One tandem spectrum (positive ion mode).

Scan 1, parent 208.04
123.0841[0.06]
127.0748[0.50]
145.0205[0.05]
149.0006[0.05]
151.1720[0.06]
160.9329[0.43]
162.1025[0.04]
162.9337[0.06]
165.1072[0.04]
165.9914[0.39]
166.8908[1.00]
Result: Likely inorganic or metal-containing ion. A better scan would help confirm this. Elutes at 932 s.

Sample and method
Sample origin: Thalassiosira pseudonana
Acquired on: Thermo Scientific LTQ FT Ultra
Sample metadata: method: reverse phase LC, LTQ FT Ultra, ESI positive; extract: 90:10 water:acetonitrile
Study: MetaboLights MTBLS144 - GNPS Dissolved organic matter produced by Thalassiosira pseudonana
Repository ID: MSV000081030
